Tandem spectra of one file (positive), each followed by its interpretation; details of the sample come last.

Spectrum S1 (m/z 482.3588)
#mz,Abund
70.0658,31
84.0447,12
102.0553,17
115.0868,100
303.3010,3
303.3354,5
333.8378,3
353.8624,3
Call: Likely formula C26H47N3O5 ([M+H]+, ion C26H48N3O5+). Confidence 0.78. RT 5.7 min.
Peak formulas, by exact mass: 70.0658 C4H8N+; 84.0447 C4H6NO+; 102.0553 C4H8NO2+; 115.0868 C5H11N2O+
Chance of each structure for C26H47N3O5 [M+H]+: 0.13 CCCCCCCCCCCCCCCC(=O)NC(CCC(=O)O)C(=O)NC1CCCNC1=O (in silico); 0.87 other

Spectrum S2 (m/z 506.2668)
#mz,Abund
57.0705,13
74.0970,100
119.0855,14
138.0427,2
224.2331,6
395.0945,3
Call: Low-mass fragments fit 119.0855 C9H11+, 74.0970 C4H12N+, 57.0705 C4H9+. Formula: undetermined. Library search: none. RT 5.8 min.

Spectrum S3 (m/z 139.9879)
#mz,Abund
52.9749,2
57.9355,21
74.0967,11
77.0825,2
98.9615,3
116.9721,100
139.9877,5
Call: Likely inorganic or metal-containing ion. A better scan would help confirm this. Confidence 0.78. RT 5.8 min.

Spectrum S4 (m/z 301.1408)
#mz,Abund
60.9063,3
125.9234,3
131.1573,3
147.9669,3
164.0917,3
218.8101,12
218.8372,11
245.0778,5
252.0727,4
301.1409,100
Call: Ion formula probably C16H22NaO4+. RT 5.8 min.

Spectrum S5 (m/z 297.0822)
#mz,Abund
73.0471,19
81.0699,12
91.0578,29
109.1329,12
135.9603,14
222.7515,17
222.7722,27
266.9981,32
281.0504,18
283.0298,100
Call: Reads as iron adduct ion (FeC10H25O4S+). Confidence 0.68. RT 5.8 min.

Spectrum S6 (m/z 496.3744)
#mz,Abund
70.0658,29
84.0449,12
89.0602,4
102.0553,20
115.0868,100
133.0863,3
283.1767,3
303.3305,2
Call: Ion formula probably C27H50N3O5+. Confidence 0.62. RT 5.9 min.
Peak formulas, by exact mass: 70.0658 C4H8N+; 84.0449 C4H6NO+; 102.0553 C4H8NO2+; 115.0868 C5H11N2O+

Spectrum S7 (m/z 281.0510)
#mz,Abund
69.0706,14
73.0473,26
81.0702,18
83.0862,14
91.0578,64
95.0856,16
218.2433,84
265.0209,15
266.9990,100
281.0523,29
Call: Likely siloxane background ion. A better scan would help confirm this. Confidence 0.93. RT 5.9 min.

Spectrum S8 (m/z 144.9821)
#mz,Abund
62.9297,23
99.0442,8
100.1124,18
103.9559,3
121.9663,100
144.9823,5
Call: Likely inorganic or metal-containing ion. Confidence 0.80. RT 5.9 min.

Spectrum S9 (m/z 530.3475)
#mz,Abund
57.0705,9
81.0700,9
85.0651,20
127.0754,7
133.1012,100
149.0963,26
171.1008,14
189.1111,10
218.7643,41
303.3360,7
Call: Likely formula C31H44O6 ([M+NH4]+, ion C31H48NO6+). Confidence 0.72. RT 6.0 min.
Peak formulas, by exact mass: 57.0705 C4H9+; 81.0700 C6H9+; 85.0651 C5H9O+; 127.0754 C7H11O2+; 133.1012 C10H13+; 149.0963 C10H13O+

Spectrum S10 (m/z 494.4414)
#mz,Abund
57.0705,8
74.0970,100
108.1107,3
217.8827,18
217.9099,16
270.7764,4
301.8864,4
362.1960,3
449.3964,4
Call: Low-mass fragments fit 74.0970 C4H12N+, 57.0705 C4H9+. Formula: undetermined. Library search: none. RT 6.0 min.

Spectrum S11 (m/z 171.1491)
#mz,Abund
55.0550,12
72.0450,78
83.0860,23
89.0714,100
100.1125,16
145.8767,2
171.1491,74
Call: Likely formula C9H18N2O ([M+H]+, ion C9H19N2O+). Confidence 0.90. RT 6.0 min.
Peak formulas, by exact mass: 55.0550 C4H7+; 72.0450 C3H6NO+ (C6H13N lost); 83.0860 C6H11+ (C3H8N2O lost); 89.0714 C3H9N2O+ (C6H10 lost); 100.1125 C6H14N+ (C3H5NO lost); 171.1491 C9H19N2O+ precursor
Chance of each structure for C9H18N2O [M+H]+: 0.28 3-Cyclohexyl-1,1-dimethylurea, CN(C)C(=O)NC1CCCCC1; 0.72 other

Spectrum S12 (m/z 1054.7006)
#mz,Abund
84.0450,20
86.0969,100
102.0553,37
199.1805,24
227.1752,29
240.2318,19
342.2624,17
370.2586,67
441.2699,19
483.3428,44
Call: [M+H]+ of C53H95N7O14; a weak lead is CCC(C)CCCCCCCCC(O)CC(=O)NC(CCC(=O)O)C(=O)NC(CC(C)C)C(=O)NC(CC(C)C)C(=O)NC(C(=O)NC(CC(=O)O)C(=O)NC(CC(C)C)C(=O)NC(CC(C)C)C(=O)O)C(C)C or something close to it. Confidence 0.52. RT 6.0 min.
Peak formulas, by exact mass: 84.0450 C4H6NO+; 86.0969 C5H12N+; 102.0553 C4H8NO2+; 199.1805 C11H23N2O+; 227.1752 C12H23N2O2+; 240.2318 C15H30NO+; 342.2624 C15H32N7O2+; 370.2586 C20H36NO5+; 483.3428 C26H47N2O6+
Chance of each structure for C53H95N7O14 [M+H]+: 0.19 CCC(C)CCCCCCCCC(O)CC(=O)NC(CCC(=O)O)C(=O)NC(CC(C)C)C(=O)NC(CC(C)C)C(=O)NC(C(=O)NC(CC(=O)O)C(=O)NC(CC(C)C)C(=O)NC(CC(C)C)C(=O)O)C(C)C; 0.12 CC(C)CCCCCCCCCC(O)CC(=O)NC(CCC(=O)O)C(=O)NC(CC(C)C)C(=O)NC(CC(C)C)C(=O)NC(C(=O)NC(CC(=O)O)C(=O)NC(CC(C)C)C(=O)NC(CC(C)C)C(=O)O)C(C)C; 0.05 Gageostatin B, CCC(C)CC(C)CCCCCC(O)CC(=O)NC(CCC(=O)O)C(=O)NC(CC(C)C)C(=O)NC(CC(C)C)C(=O)NC(C(=O)NC(CC(=O)O)C(=O)NC(CC(C)C)C(=O)NC(CC(C)C)C(=O)O)C(C)C; 0.64 other

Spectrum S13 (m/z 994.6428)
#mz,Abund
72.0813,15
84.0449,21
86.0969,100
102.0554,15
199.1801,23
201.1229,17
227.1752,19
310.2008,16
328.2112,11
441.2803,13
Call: Likely formula C50H87N7O13 ([M+H]+, ion C50H88N7O13+). Class: Peptidomimetics. Confidence 0.96. RT 6.0 min.
Peak formulas, by exact mass: 72.0813 C4H10N+; 84.0449 C4H6NO+; 86.0969 C5H12N+; 102.0554 C4H8NO2+; 199.1801 C11H23N2O+; 201.1229 C9H17N2O3+; 227.1752 C12H23N2O2+
Chance of each structure for C50H87N7O13 [M+H]+: 0.23 CCCCCCCCCC1CC(=O)NC(CCC(=O)O)C(=O)NC(CC(C)C)C(=O)NC(CC(C)C)C(=O)NC(C(C)C)C(=O)NC(CC(=O)O)C(=O)NC(CC(C)C)C(=O)NC(CC(C)C)C(=O)O1; 0.20 Lipopeptide NO, CC(C)CCCCCCC1CC(=O)NC(CCC(=O)O)C(=O)NC(CC(C)C)C(=O)NC(CC(C)C)C(=O)NC(C(C)C)C(=O)NC(CC(=O)O)C(=O)NC(CC(C)C)C(=O)NC(CC(C)C)C(=O)O1; 0.57 other

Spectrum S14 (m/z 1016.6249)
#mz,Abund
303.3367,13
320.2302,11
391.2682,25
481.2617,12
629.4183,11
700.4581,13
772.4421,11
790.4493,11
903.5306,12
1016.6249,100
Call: [M+Na]+ of C50H87N7O13; a weak lead is Lipopeptide NO, CC(C)CCCCCCC1CC(=O)NC(CCC(=O)O)C(=O)NC(CC(C)C)C(=O)NC(CC(C)C)C(=O)NC(C(C)C)C(=O)NC(CC(=O)O)C(=O)NC(CC(C)C)C(=O)NC(CC(C)C)C(=O)O1 or something close to it. Class: Peptidomimetics. Confidence 0.52. RT 6.0 min.
Peak formulas, by exact mass: 772.4421 C33H63N7NaO12+; 1016.6249 C50H87N7NaO13+ precursor
Chance of each structure for C50H87N7O13 [M+Na]+: 0.15 Lipopeptide NO, CC(C)CCCCCCC1CC(=O)NC(CCC(=O)O)C(=O)NC(CC(C)C)C(=O)NC(CC(C)C)C(=O)NC(C(C)C)C(=O)NC(CC(=O)O)C(=O)NC(CC(C)C)C(=O)NC(CC(C)C)C(=O)O1; 0.09 CCCCCCCCCC1CC(=O)NC(CCC(=O)O)C(=O)NC(CC(C)C)C(=O)NC(CC(C)C)C(=O)NC(C(C)C)C(=O)NC(CC(=O)O)C(=O)NC(CC(C)C)C(=O)NC(CC(C)C)C(=O)O1; 0.03 CCC(C)C1NC(=O)C(CC(C)C)NC(=O)C(CC(=O)O)NC(=O)C(C(C)C)NC(=O)C(CC(C)C)NC(=O)C(CC(C)C)NC(=O)C(CCC(=O)O)NC(=O)CC(CCCCCCC(C)C)OC1=O (in silico); 0.73 other

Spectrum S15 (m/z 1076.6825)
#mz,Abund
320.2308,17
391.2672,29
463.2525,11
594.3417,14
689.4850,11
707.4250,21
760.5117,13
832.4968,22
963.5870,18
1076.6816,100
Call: [M+Na]+ of C53H95N7O14; a weak lead is CCC(C)CCCCCCCCC(O)CC(=O)NC(CCC(=O)O)C(=O)NC(CC(C)C)C(=O)NC(CC(C)C)C(=O)NC(C(=O)NC(CC(=O)O)C(=O)NC(CC(C)C)C(=O)NC(CC(C)C)C(=O)O)C(C)C or something close to it. Confidence 0.51. RT 6.1 min.
Peak formulas, by exact mass: 963.5870 C48H84N4NaO14+; 1076.6816 C53H95N7NaO14+ precursor
Chance of each structure for C53H95N7O14 [M+Na]+: 0.14 CC(C)CCCCCCCCCC(O)CC(=O)NC(CCC(=O)O)C(=O)NC(CC(C)C)C(=O)NC(CC(C)C)C(=O)NC(C(=O)NC(CC(=O)O)C(=O)NC(CC(C)C)C(=O)NC(CC(C)C)C(=O)O)C(C)C; 0.13 CCC(C)CCCCCCCCC(O)CC(=O)NC(CCC(=O)O)C(=O)NC(CC(C)C)C(=O)NC(CC(C)C)C(=O)NC(C(=O)NC(CC(=O)O)C(=O)NC(CC(C)C)C(=O)NC(CC(C)C)C(=O)O)C(C)C; 0.03 Gageostatin B, CCC(C)CC(C)CCCCCC(O)CC(=O)NC(CCC(=O)O)C(=O)NC(CC(C)C)C(=O)NC(CC(C)C)C(=O)NC(C(=O)NC(CC(=O)O)C(=O)NC(CC(C)C)C(=O)NC(CC(C)C)C(=O)O)C(C)C; 0.70 other

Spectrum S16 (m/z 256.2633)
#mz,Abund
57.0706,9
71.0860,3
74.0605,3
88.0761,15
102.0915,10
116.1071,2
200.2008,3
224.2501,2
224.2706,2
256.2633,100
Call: [M+H]+ of C16H33NO; probably Palmitamide, CCCCCCCCCCCCCCCC(N)=O or a near isomer. Class: Fatty Acyls. Confidence 0.84. RT 6.1 min.
Peak formulas, by exact mass: 57.0706 C4H9+; 71.0860 C5H11+; 74.0605 C3H8NO+; 88.0761 C4H10NO+; 102.0915 C5H12NO+; 116.1071 C6H14NO+; 200.2008 C12H26NO+ (C4H8 lost); 256.2633 C16H34NO+ precursor
Chance of each structure for C16H33NO [M+H]+: 0.84 Palmitamide, CCCCCCCCCCCCCCCC(N)=O; 0.16 other

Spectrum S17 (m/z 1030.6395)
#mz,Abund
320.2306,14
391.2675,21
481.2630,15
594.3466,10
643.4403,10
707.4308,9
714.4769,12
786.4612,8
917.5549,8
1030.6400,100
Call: Likely formula C51H89N7O13 ([M+Na]+, ion C51H89N7NaO13+). Confidence 0.99. RT 6.1 min.
Chance of each structure for C51H89N7O13 [M+Na]+: 0.17 Surfactin A, CC(C)CCCCCCCC1CC(=O)NC(CCC(=O)O)C(=O)NC(CC(C)C)C(=O)NC(CC(C)C)C(=O)NC(C(C)C)C(=O)NC(CC(=O)O)C(=O)NC(CC(C)C)C(=O)NC(CC(C)C)C(=O)O1; 0.08 CCC(C)C1NC(=O)C(CC(C)C)NC(=O)C(CC(=O)O)NC(=O)C(C(C)C)NC(=O)C(CC(C)C)NC(=O)C(CC(C)C)NC(=O)C(CCC(=O)O)NC(=O)CC(CCCCCCCC(C)C)OC1=O; 0.08 CCC(C)CCCCCCC1CC(=O)NC(CCC(=O)O)C(=O)NC(CC(C)C)C(=O)NC(CC(C)C)C(=O)NC(C(C)C)C(=O)NC(CC(=O)O)C(=O)NC(CC(C)C)C(=O)NC(CC(C)C)C(=O)O1; 0.06 CCC(C)CCCCCCC1CC(=O)NC(CCC(=O)O)C(=O)NC(CC(C)C)C(=O)NC(CC(C)C)C(=O)NC(C(C)C)C(=O)NC(CC(=O)O)C(=O)NC(CC(C)C)C(=O)NC(C(C)CC)C(=O)O1; 0.03 Gageostatin C, CCC(C)CC(C)CCCC=CC(=O)NC(CCC(=O)O)C(=O)NC(CC(C)C)C(=O)NC(CC(C)C)C(=O)NC(C(=O)NC(CC(=O)O)C(=O)NC(CC(C)C)C(=O)NC(CC(C)C)C(=O)O)C(C)C; 0.58 other

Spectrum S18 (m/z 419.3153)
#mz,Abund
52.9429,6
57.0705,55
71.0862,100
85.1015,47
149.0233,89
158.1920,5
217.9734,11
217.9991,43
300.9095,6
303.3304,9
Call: Likely formula C26H42O4 ([M+H]+, ion C26H43O4+). Confidence 0.95. RT 6.1 min.
Peak formulas, by exact mass: 57.0705 C4H9+; 71.0862 C5H11+; 85.1015 C6H13+; 149.0233 C8H5O3+
Chance of each structure for C26H42O4 [M+H]+: 0.30 Diisononyl phthalate, CC(C)CCCCCCOC(=O)c1ccccc1C(=O)OCCCCCCC(C)C; 0.05 Bis(3,5,5-trimethylhexyl) phthalate, CC(CCOC(=O)c1ccccc1C(=O)OCCC(C)CC(C)(C)C)CC(C)(C)C; 0.03 bis(2,4-dimethylheptyl) benzene-1,2-dicarboxylate, CCCC(C)CC(C)COC(=O)c1ccccc1C(=O)OCC(C)CC(C)CCC; 0.62 other

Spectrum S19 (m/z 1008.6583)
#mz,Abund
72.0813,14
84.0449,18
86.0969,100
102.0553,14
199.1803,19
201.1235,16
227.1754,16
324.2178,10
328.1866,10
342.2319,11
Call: Likely formula C51H89N7O13 ([M+H]+, ion C51H90N7O13+). Class: Peptidomimetics. Confidence 0.99. RT 6.2 min.
Peak formulas, by exact mass: 72.0813 C4H10N+; 84.0449 C4H6NO+; 86.0969 C5H12N+; 102.0553 C4H8NO2+; 199.1803 C11H23N2O+; 201.1235 C9H17N2O3+; 227.1754 C12H23N2O2+; 328.1866 C15H26N3O5+; 342.2319 C21H30N2O2+•
Chance of each structure for C51H89N7O13 [M+H]+: 0.30 Surfactin A, CC(C)CCCCCCCC1CC(=O)NC(CCC(=O)O)C(=O)NC(CC(C)C)C(=O)NC(CC(C)C)C(=O)NC(C(C)C)C(=O)NC(CC(=O)O)C(=O)NC(CC(C)C)C(=O)NC(CC(C)C)C(=O)O1; 0.16 CCC(C)CCCCCCC1CC(=O)NC(CCC(=O)O)C(=O)NC(CC(C)C)C(=O)NC(CC(C)C)C(=O)NC(C(C)C)C(=O)NC(CC(=O)O)C(=O)NC(CC(C)C)C(=O)NC(C(C)CC)C(=O)O1; 0.16 CCC(C)CCCCCCC1CC(=O)NC(CCC(=O)O)C(=O)NC(CC(C)C)C(=O)NC(CC(C)C)C(=O)NC(C(C)C)C(=O)NC(CC(=O)O)C(=O)NC(CC(C)C)C(=O)NC(CC(C)C)C(=O)O1; 0.13 CCC(C)C1NC(=O)C(CC(C)C)NC(=O)C(CC(=O)O)NC(=O)C(C(C)C)NC(=O)C(CC(C)C)NC(=O)C(CC(C)C)NC(=O)C(CCC(=O)O)NC(=O)CC(CCCCCCCC(C)C)OC1=O; 0.25 other

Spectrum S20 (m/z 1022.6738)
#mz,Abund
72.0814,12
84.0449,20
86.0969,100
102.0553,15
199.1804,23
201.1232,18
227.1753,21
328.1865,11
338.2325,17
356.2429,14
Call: Likely formula C52H91N7O13 ([M+H]+, ion C52H92N7O13+). Confidence 1.00. RT 6.2 min.
Peak formulas, by exact mass: 72.0814 C4H10N+; 84.0449 C4H6NO+; 86.0969 C5H12N+; 102.0553 C4H8NO2+; 199.1804 C11H23N2O+; 201.1232 C9H17N2O3+; 227.1753 C12H23N2O2+; 328.1865 C15H26N3O5+; 338.2325 C19H32NO4+; 356.2429 C19H34NO5+
Chance of each structure for C52H91N7O13 [M+H]+: 0.30 Surfactin B, CC(C)CCCCCCCCC1CC(=O)NC(CCC(=O)O)C(=O)NC(CC(C)C)C(=O)NC(CC(C)C)C(=O)NC(C(C)C)C(=O)NC(CC(=O)O)C(=O)NC(CC(C)C)C(=O)NC(CC(C)C)C(=O)O1; 0.17 CCC(C)CCCCCCCC1CC(=O)NC(CCC(=O)O)C(=O)NC(CC(C)C)C(=O)NC(CC(C)C)C(=O)NC(C(C)C)C(=O)NC(CC(=O)O)C(=O)NC(CC(C)C)C(=O)NC(CC(C)C)C(=O)O1; 0.16 CCC(C)C1NC(=O)C(CC(C)C)NC(=O)C(CC(=O)O)NC(=O)C(C(C)C)NC(=O)C(CC(C)C)NC(=O)C(CC(C)C)NC(=O)C(CCC(=O)O)NC(=O)CC(CCCCCCCCC(C)C)OC1=O; 0.09 Surfactin, CCCCCCCCCCCC1CC(=O)NC(CCC(=O)O)C(=O)NC(CC(C)C)C(=O)NC(CC(C)C)C(=O)NC(C(C)C)C(=O)NC(CC(=O)O)C(=O)NC(CC(C)C)C(=O)NC(CC(C)C)C(=O)O1; 0.28 other

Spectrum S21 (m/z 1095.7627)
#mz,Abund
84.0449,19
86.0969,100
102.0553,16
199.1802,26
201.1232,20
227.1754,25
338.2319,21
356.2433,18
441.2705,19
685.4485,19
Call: Ion formula probably C56H103N8O13+. Confidence 0.69. RT 6.2 min.
Peak formulas, by exact mass: 84.0449 C4H6NO+; 86.0969 C5H12N+; 102.0553 C4H8NO2+; 199.1802 C11H23N2O+; 201.1232 C9H17N2O3+; 227.1754 C12H23N2O2+; 356.2433 C19H34NO5+

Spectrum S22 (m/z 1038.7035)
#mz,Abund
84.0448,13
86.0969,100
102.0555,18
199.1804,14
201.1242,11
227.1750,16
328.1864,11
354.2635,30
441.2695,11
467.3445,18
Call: [M+H]+ of C53H95N7O13; a weak lead is CC(C)CCCCCCCCCCCC(=O)NC(CCC(=O)O)C(=O)NC(CC(C)C)C(=O)NC(CC(C)C)C(=O)NC(C(=O)NC(CC(=O)O)C(=O)NC(CC(C)C)C(=O)NC(CC(C)C)C(=O)O)C(C)C or something close to it. Class: Carboxylic acids and derivatives. Confidence 0.51. RT 6.2 min.
Peak formulas, by exact mass: 84.0448 C4H6NO+; 86.0969 C5H12N+; 102.0555 C4H8NO2+; 199.1804 C11H23N2O+; 201.1242 C9H17N2O3+; 227.1750 C12H23N2O2+; 328.1864 C15H26N3O5+; 354.2635 C20H36NO4+; 441.2695 C20H41O10+
Chance of each structure for C53H95N7O13 [M+H]+: 0.24 CC(C)CCCCCCCCCCCC(=O)NC(CCC(=O)O)C(=O)NC(CC(C)C)C(=O)NC(CC(C)C)C(=O)NC(C(=O)NC(CC(=O)O)C(=O)NC(CC(C)C)C(=O)NC(CC(C)C)C(=O)O)C(C)C; 0.03 CCCCCCCCCCCCCCC(=O)NC(CCC(=O)O)C(=O)NC(CC(C)C)C(=O)NC(CC(C)C)C(=O)NC(C(=O)NC(CC(=O)O)C(=O)NC(CC(C)C)C(=O)NC(CC(C)C)C(=O)O)C(C)C (in silico); 0.73 other

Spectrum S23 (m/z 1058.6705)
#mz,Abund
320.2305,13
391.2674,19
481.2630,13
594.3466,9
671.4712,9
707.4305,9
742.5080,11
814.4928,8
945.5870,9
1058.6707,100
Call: Likely formula C53H93N7O13 ([M+Na]+, ion C53H93N7NaO13+). Class: Peptidomimetics. Confidence 0.99. RT 6.2 min.
Peak formulas, by exact mass: 945.5870 C47H82N6NaO12+; 1058.6707 C53H93N7NaO13+ precursor
Chance of each structure for C53H93N7O13 [M+Na]+: 0.30 Surfactin C, CC(C)CCCCCCCCCC1CC(O)=NC(CCC(=O)O)C(O)=NC(CC(C)C)C(O)=NC(CC(C)C)C(O)=NC(C(C)C)C(O)=NC(CC(=O)O)C(O)=NC(CC(C)C)C(O)=NC(CC(C)C)C(=O)O1; 0.10 CC(C)CCCCCCCCCCC1OC(=O)C(CC(C)C)NC(=O)C(CC(C)C)NC(=O)C(CC(=O)O)NC(=O)C(C(C)C)NC(=O)C(CC(C)C)NC(=O)C(CC(C)C)NC(=O)C(CCC(=O)O)NC1=O; 0.10 CCCCCCCCCCCCC1CC(=O)NC(CCC(=O)O)C(=O)NC(CC(C)C)C(=O)NC(CC(C)C)C(=O)NC(C(C)C)C(=O)NC(CC(=O)O)C(=O)NC(CC(C)C)C(=O)NC(CC(C)C)C(=O)O1; 0.06 CCC(C)CCCCCCCCC1CC(O)=NC(CCC(=O)O)C(O)=NC(CC(C)C)C(O)=NC(CC(C)C)C(O)=NC(C(C)C)C(O)=NC(CC(=O)O)C(O)=NC(CC(C)C)C(O)=NC(CC(C)C)C(=O)O1; 0.06 CCC(C)CCCCCCCCC1CC(=O)NC(CCC(=O)O)C(=O)NC(CC(C)C)C(=O)NC(CC(C)C)C(=O)NC(C(C)C)C(=O)NC(CC(=O)O)C(=O)NC(CC(C)C)C(=O)NC(C(C)CC)C(=O)O1; 0.38 other

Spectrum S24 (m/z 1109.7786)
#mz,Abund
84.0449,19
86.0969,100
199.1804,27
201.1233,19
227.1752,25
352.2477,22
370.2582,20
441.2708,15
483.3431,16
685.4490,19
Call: Likely formula C57H101N7O13 ([M+NH4]+, ion C57H105N8O13+). Class: Peptidomimetics. Confidence 0.89. RT 6.2 min.
Peak formulas, by exact mass: 84.0449 C4H6NO+; 86.0969 C5H12N+; 199.1804 C11H23N2O+; 201.1233 C9H17N2O3+; 227.1752 C12H23N2O2+; 483.3431 C26H47N2O6+

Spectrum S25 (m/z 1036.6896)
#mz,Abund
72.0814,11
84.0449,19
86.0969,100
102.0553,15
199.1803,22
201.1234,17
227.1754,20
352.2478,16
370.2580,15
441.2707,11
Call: Likely formula C53H93N7O13 ([M+H]+, ion C53H94N7O13+). Class: Peptidomimetics. Confidence 1.00. RT 6.3 min.
Peak formulas, by exact mass: 72.0814 C4H10N+; 84.0449 C4H6NO+; 86.0969 C5H12N+; 102.0553 C4H8NO2+; 199.1803 C11H23N2O+; 201.1234 C9H17N2O3+; 227.1754 C12H23N2O2+
Chance of each structure for C53H93N7O13 [M+H]+: 0.30 Surfactin C, CC(C)CCCCCCCCCC1CC(O)=NC(CCC(=O)O)C(O)=NC(CC(C)C)C(O)=NC(CC(C)C)C(O)=NC(C(C)C)C(O)=NC(CC(=O)O)C(O)=NC(CC(C)C)C(O)=NC(CC(C)C)C(=O)O1; 0.15 CCCCCCCCCCCCC1CC(=O)NC(CCC(=O)O)C(=O)NC(CC(C)C)C(=O)NC(CC(C)C)C(=O)NC(C(C)C)C(=O)NC(CC(=O)O)C(=O)NC(CC(C)C)C(=O)NC(CC(C)C)C(=O)O1; 0.07 CC(C)CCCCCCCCCCC1OC(=O)C(CC(C)C)NC(=O)C(CC(C)C)NC(=O)C(CC(=O)O)NC(=O)C(C(C)C)NC(=O)C(CC(C)C)NC(=O)C(CC(C)C)NC(=O)C(CCC(=O)O)NC1=O; 0.06 CCC(C)CCCCCCCCC1CC(O)=NC(CCC(=O)O)C(O)=NC(CC(C)C)C(O)=NC(CC(C)C)C(O)=NC(C(C)C)C(O)=NC(CC(=O)O)C(O)=NC(CC(C)C)C(O)=NC(CC(C)C)C(=O)O1; 0.05 CCC(C)CCCCCCCCC1CC(=O)NC(CCC(=O)O)C(=O)NC(CC(C)C)C(=O)NC(CC(C)C)C(=O)NC(C(C)C)C(=O)NC(CC(=O)O)C(=O)NC(CC(C)C)C(=O)NC(C(C)CC)C(=O)O1; 0.37 other

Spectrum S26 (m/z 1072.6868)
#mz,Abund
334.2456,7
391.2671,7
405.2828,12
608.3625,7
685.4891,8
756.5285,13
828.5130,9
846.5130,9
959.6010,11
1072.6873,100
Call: [M+Na]+ of C54H95N7O13; a weak lead is CC(C)CCCCCCCCCCC1CC(O)=NC(CCC(=O)O)C(O)=NC(CC(C)C)C(O)=NC(CC(C)C)C(O)=NC(CC(C)C)C(O)=NC(CC(=O)O)C(O)=NC(CC(C)C)C(O)=NC(C(C)C)C(=O)O1 or something close to it. Confidence 0.50. RT 6.3 min.
Peak formulas, by exact mass: 334.2456 C14H32N5O4+; 391.2671 C16H35N6O5+; 1072.6873 C54H95N7NaO13+ precursor

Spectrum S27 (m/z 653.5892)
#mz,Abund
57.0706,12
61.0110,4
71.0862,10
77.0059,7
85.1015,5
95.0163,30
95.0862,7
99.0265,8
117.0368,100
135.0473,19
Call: Low-mass fragments fit 95.0862 C7H11+, 71.0862 C5H11+, 57.0706 C4H9+. Ranked ion formulas (unconfirmed): C41H81O3S+ 0.28. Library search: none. RT 6.3 min.

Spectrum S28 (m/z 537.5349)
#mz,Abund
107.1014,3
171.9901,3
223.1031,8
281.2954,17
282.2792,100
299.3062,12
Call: [M+H]+ of C34H68N2O2; probably N-[2-(hexadecanoylamino)ethyl]hexadecanamide, CCCCCCCCCCCCCCCC(=O)NCCNC(=O)CCCCCCCCCCCCCCC or a near isomer. Class: Fatty Acyls. Confidence 0.72. RT 6.3 min.
Peak formulas, by exact mass: 281.2954 C18H37N2+; 282.2792 C18H36NO+; 299.3062 C18H39N2O+
Chance of each structure for C34H68N2O2 [M+H]+: 0.72 N-[2-(hexadecanoylamino)ethyl]hexadecanamide, CCCCCCCCCCCCCCCC(=O)NCCNC(=O)CCCCCCCCCCCCCCC; 0.04 2-hexyl-N-[2-(2-hexyldecanoylamino)ethyl]decanamide, CCCCCCCCC(CCCCCC)C(=O)NCCNC(=O)C(CCCCCC)CCCCCCCC; 0.24 other

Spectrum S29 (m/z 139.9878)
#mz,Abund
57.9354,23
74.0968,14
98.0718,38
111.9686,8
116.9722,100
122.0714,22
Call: Likely inorganic or metal-containing ion. A better scan would help confirm this. Confidence 0.78. RT 6.3 min.

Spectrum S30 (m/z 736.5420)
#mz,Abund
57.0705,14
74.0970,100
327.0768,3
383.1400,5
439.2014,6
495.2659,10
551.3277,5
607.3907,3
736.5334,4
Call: Ion formula probably C51H71NNaO+. A better scan would help confirm this. Confidence 0.83. RT 6.6 min.
Peak formulas, by exact mass: 57.0705 C4H9+; 74.0970 C4H12N+; 383.1400 C27H20NaO+; 495.2659 C35H36NaO+; 551.3277 C39H44NaO+

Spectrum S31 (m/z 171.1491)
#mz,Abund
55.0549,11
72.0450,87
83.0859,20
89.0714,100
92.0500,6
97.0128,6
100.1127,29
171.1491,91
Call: Likely formula C9H18N2O ([M+H]+, ion C9H19N2O+). Confidence 0.89. RT 7.2 min.
Peak formulas, by exact mass: 55.0549 C4H7+; 72.0450 C3H6NO+ (C6H13N lost); 83.0859 C6H11+ (C3H8N2O lost); 89.0714 C3H9N2O+ (C6H10 lost); 92.0500 C6H6N+ (C3H13NO lost); 100.1127 C6H14N+ (C3H5NO lost); 171.1491 C9H19N2O+ precursor
Chance of each structure for C9H18N2O [M+H]+: 0.28 3-Cyclohexyl-1,1-dimethylurea, CN(C)C(=O)NC1CCCCC1; 0.72 other

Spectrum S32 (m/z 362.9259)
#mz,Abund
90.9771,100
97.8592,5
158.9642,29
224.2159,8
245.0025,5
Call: Likely inorganic or metal-containing ion. Confidence 0.65. RT 7.4 min.

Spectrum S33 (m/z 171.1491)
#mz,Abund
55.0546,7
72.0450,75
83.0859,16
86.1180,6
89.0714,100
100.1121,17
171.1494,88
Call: Likely formula C9H18N2O ([M+H]+, ion C9H19N2O+). Confidence 0.89. RT 7.7 min.
Peak formulas, by exact mass: 55.0546 C4H7+; 72.0450 C3H6NO+ (C6H13N lost); 83.0859 C6H11+ (C3H8N2O lost); 89.0714 C3H9N2O+ (C6H10 lost); 100.1121 C6H14N+ (C3H5NO lost); 171.1494 C9H19N2O+ precursor
Chance of each structure for C9H18N2O [M+H]+: 0.28 3-Cyclohexyl-1,1-dimethylurea, CN(C)C(=O)NC1CCCCC1; 0.72 other

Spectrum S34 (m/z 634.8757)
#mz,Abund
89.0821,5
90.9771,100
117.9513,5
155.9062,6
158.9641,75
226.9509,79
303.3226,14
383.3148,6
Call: Likely inorganic or metal-containing ion. Confidence 0.80. RT 8.1 min.

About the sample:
The study covers: Botrytis cinerea, Bacillus subtilis
MS platform: Q Exactive HF
Preparation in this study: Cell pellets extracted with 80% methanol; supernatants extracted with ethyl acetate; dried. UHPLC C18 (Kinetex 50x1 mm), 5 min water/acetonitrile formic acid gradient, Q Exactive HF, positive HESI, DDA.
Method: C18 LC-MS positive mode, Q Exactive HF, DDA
Project: Botrytis-Bacillus - Interaction
